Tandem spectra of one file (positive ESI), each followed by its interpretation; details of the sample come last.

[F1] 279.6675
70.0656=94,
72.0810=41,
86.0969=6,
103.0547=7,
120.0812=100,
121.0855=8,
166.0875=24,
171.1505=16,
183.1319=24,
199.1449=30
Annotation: Small ions: 72.0810 C4H10N+, 70.0656 C4H8N+. Possible markers: 70.0656 (proline immonium). tR 4.9 min.

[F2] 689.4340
70.0655=9 [C4H8N+],
110.0717=33 [C5H8N3+],
178.1344=8 [C10H16N3+],
183.1497=13,
211.1448=11 [C11H19N2O2+],
223.1561=58 [C11H19N4O+],
229.1555=96 [C11H21N2O3+],
230.1585=11,
251.1510=42 [C12H19N4O2+],
689.4375=100 [precursor]
Annotation: Tentatively CC(C)CC(NC(=O)C1CCCN1C(=O)C(CC(C)C)NC(=O)C1CCCN1C(=O)C(CC(C)C)NC(=O)C(N)Cc1cnc[nH]1)C(=O)O or a related isomer (C34H56N8O7, [M+H]+). Estimated probability 0.51. tR 5.1 min.
Possible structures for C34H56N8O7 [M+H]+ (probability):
  31% CC(C)CC(NC(=O)C1CCCN1C(=O)C(CC(C)C)NC(=O)C1CCCN1C(=O)C(CC(C)C)NC(=O)C(N)Cc1cnc[nH]1)C(=O)O
  4% CC(C)CC(N)C(=O)NC(Cc1cnc[nH]1)C(=O)NC(CC(C)C)C(=O)N1CCCC1C(=O)NC(CC(C)C)C(=O)N1CCCC1C(=O)O
  65% none of these

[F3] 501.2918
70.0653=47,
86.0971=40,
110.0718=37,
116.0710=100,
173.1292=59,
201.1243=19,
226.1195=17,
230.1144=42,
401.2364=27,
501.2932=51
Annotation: Candidate ion formulas, none certain: C23H41N4O8+, score 0.09. Small ions: 116.0710 C5H10NO2+, 86.0971 C5H12N+, 70.0653 C4H8N+. Possible markers: 86.0971 (leucine or isoleucine immonium), 70.0653 (proline immonium). tR 5.1 min.

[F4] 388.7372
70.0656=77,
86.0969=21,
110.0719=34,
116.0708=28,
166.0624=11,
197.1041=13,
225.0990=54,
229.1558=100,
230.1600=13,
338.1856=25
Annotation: Small ions: 116.0708 C5H10NO2+, 86.0969 C5H12N+, 70.0656 C4H8N+. Possible markers: 86.0969 (leucine or isoleucine immonium), 70.0656 (proline immonium). tR 5.2 min.

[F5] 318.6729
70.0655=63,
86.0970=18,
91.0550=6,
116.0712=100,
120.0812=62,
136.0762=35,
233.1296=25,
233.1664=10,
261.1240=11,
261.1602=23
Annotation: Small ions: 116.0712 C5H10NO2+, 91.0550 C7H7+, 86.0970 C5H12N+, 70.0655 C4H8N+. Possible markers: 86.0970 (leucine or isoleucine immonium), 70.0655 (proline immonium). tR 5.3 min.

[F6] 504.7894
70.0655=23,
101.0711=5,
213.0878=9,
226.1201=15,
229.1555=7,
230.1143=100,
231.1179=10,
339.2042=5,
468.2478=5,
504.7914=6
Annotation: Small ions: 101.0711 C4H9N2O+, 70.0655 C4H8N+. Possible markers: 70.0655 (proline immonium). tR 5.4 min.

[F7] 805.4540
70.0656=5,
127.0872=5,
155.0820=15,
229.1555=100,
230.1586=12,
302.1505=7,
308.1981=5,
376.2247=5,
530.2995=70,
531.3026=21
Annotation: Small ions: 155.0820 C7H11N2O2+, 70.0656 C4H8N+. tR 5.4 min.

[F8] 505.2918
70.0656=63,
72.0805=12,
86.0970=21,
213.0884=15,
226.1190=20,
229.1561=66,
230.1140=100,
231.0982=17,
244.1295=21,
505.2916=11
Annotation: Small ions: 86.0970 C5H12N+, 72.0805 C4H10N+, 70.0656 C4H8N+. Possible markers: 86.0970 (leucine or isoleucine immonium), 70.0656 (proline immonium). tR 5.6 min.

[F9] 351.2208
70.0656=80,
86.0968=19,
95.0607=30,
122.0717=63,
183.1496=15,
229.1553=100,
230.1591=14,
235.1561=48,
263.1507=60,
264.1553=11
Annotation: Small ions: 95.0607 C5H7N2+, 86.0968 C5H12N+, 70.0656 C4H8N+. Possible markers: 86.0968 (leucine or isoleucine immonium), 70.0656 (proline immonium). tR 5.6 min.

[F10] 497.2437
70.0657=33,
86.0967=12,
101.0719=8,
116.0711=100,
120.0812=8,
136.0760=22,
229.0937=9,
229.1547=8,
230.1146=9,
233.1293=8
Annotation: Candidate ion formulas, none certain: C19H37N4O11+, score 0.10. Small ions: 116.0711 C5H10NO2+, 101.0719 C4H9N2O+, 86.0967 C5H12N+, 70.0657 C4H8N+. Possible markers: 70.0657 (proline immonium). tR 5.7 min.

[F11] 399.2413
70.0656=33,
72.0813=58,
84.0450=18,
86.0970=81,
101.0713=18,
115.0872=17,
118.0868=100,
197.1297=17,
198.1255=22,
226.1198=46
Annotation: Small ions: 118.0868 C5H12NO2+, 115.0872 C5H11N2O+, 101.0713 C4H9N2O+, 86.0970 C5H12N+, 84.0450 C4H6NO+, 72.0813 C4H10N+, 70.0656 C4H8N+. Possible markers: 86.0970 (leucine or isoleucine immonium), 84.0450 (glutamate or glutamine fragment), 70.0656 (proline immonium). tR 5.7 min.

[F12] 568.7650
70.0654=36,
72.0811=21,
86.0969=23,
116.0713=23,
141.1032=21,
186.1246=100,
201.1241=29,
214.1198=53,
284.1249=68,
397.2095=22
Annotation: Small ions: 141.1032 C7H13N2O+, 116.0713 C5H10NO2+, 86.0969 C5H12N+, 72.0811 C4H10N+, 70.0654 C4H8N+. Possible markers: 86.0969 (leucine or isoleucine immonium), 70.0654 (proline immonium). tR 5.7 min.

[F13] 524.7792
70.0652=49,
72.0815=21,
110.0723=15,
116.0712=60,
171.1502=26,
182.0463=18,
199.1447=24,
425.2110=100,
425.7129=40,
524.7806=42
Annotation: Small ions: 171.1502 C9H19N2O+, 116.0712 C5H10NO2+, 72.0815 C4H10N+, 70.0652 C4H8N+. Possible markers: 70.0652 (proline immonium). tR 5.8 min.

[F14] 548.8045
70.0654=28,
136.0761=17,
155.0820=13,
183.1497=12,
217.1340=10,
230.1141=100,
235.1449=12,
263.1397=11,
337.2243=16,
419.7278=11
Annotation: Small ions: 155.0820 C7H11N2O2+, 136.0761 C8H10NO+, 70.0654 C4H8N+. Possible markers: 136.0761 (tyrosine immonium), 70.0654 (proline immonium). tR 6.0 min.

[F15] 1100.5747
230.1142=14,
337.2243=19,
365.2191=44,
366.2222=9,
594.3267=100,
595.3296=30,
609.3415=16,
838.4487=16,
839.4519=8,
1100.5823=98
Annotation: The ion is C55H78N11O13+. tR 6.0 min.

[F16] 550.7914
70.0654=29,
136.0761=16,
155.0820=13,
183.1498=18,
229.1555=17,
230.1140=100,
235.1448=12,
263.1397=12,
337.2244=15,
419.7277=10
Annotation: Small ions: 155.0820 C7H11N2O2+, 136.0761 C8H10NO+, 70.0654 C4H8N+. Possible markers: 136.0761 (tyrosine immonium), 70.0654 (proline immonium). tR 6.0 min.

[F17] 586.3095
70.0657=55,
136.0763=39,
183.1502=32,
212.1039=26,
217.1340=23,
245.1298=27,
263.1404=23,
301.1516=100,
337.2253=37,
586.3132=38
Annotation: Small ions: 136.0763 C8H10NO+, 70.0657 C4H8N+. Possible markers: 136.0763 (tyrosine immonium), 70.0657 (proline immonium). tR 6.1 min.

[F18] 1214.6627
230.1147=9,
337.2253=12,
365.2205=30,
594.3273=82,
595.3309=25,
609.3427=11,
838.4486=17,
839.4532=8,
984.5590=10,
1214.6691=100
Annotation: Best ion formula, uncertain: C61H89N12O14+. The selected precursor is its M+1 isotope peak. tR 6.5 min.

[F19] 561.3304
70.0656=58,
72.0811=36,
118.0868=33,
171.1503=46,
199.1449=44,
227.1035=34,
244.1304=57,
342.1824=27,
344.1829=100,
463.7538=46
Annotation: Small ions: 171.1503 C9H19N2O+, 118.0868 C5H12NO2+, 72.0811 C4H10N+, 70.0656 C4H8N+. Possible markers: 70.0656 (proline immonium). tR 6.7 min.

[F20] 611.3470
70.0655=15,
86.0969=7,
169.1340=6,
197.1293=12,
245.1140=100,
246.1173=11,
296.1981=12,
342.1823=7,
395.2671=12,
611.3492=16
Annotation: Small ions: 86.0969 C5H12N+, 70.0655 C4H8N+. tR 6.8 min.

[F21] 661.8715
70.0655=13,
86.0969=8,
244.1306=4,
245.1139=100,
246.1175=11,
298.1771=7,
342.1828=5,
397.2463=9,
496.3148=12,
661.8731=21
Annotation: Small ions: 86.0969 C5H12N+, 70.0655 C4H8N+. tR 6.8 min.

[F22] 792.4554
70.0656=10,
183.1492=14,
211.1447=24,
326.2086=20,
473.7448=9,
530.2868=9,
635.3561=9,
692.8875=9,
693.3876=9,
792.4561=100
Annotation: Small ions: 70.0656 C4H8N+. Possible markers: 70.0656 (proline immonium). tR 7.0 min.

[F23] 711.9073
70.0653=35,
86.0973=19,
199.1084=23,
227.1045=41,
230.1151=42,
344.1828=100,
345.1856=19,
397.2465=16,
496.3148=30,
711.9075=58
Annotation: Small ions: 86.0973 C5H12N+, 70.0653 C4H8N+. Possible markers: 86.0973 (leucine or isoleucine immonium), 70.0653 (proline immonium). tR 7.1 min.

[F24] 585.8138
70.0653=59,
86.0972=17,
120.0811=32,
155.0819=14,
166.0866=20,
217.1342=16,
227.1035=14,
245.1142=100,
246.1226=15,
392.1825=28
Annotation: Small ions: 155.0819 C7H11N2O2+, 86.0972 C5H12N+, 70.0653 C4H8N+. Possible markers: 86.0972 (leucine or isoleucine immonium), 70.0653 (proline immonium). tR 7.1 min.

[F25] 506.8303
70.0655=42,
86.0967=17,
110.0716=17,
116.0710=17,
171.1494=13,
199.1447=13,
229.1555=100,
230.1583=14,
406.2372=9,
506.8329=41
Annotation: Small ions: 116.0710 C5H10NO2+, 86.0967 C5H12N+, 70.0655 C4H8N+. Possible markers: 86.0967 (leucine or isoleucine immonium), 70.0655 (proline immonium). tR 7.1 min.

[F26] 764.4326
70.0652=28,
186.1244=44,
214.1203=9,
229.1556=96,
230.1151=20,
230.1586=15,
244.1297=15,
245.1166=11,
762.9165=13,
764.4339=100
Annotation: Small ions: 70.0652 C4H8N+. Possible markers: 70.0652 (proline immonium). tR 7.1 min.

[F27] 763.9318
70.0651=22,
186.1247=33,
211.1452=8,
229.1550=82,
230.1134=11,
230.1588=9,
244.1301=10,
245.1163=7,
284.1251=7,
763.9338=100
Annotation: Small ions: 70.0651 C4H8N+. Possible markers: 70.0651 (proline immonium). tR 7.1 min.

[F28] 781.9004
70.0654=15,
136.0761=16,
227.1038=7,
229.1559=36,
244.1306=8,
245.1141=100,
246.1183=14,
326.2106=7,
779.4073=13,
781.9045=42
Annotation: Small ions: 136.0761 C8H10NO+, 70.0654 C4H8N+. Possible markers: 136.0761 (tyrosine immonium), 70.0654 (proline immonium). tR 7.3 min.

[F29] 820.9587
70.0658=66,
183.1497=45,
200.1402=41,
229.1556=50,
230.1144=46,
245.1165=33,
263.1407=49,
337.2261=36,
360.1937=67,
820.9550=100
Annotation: Small ions: 70.0658 C4H8N+. Possible markers: 70.0658 (proline immonium). tR 7.3 min.

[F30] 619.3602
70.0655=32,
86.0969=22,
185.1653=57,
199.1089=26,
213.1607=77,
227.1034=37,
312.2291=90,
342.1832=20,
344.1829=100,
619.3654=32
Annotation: Small ions: 86.0969 C5H12N+, 70.0655 C4H8N+. Possible markers: 86.0969 (leucine or isoleucine immonium), 70.0655 (proline immonium). tR 7.3 min.

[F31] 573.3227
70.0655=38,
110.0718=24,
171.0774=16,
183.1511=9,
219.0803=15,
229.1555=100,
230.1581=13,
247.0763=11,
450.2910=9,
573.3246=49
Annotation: Small ions: 70.0655 C4H8N+. Possible markers: 70.0655 (proline immonium). tR 7.4 min.

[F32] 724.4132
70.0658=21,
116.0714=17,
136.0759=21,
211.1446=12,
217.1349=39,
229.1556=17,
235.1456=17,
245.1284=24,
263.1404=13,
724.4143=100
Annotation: Small ions: 116.0714 C5H10NO2+, 70.0658 C4H8N+. Possible markers: 70.0658 (proline immonium). tR 7.4 min.

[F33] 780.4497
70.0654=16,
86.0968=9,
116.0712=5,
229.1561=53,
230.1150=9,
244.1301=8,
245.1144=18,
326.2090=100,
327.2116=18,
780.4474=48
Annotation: Small ions: 116.0712 C5H10NO2+, 86.0968 C5H12N+, 70.0654 C4H8N+. Possible markers: 70.0654 (proline immonium). tR 7.4 min.

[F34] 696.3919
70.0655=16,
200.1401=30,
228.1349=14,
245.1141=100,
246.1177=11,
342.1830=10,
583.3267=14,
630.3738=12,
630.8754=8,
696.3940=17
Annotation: Small ions: 70.0655 C4H8N+. Possible markers: 70.0655 (proline immonium). tR 7.5 min.

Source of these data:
Mass spectrometer: impact II
Run type: medium control
Medium: LB
Material: LB culture medium
MassIVE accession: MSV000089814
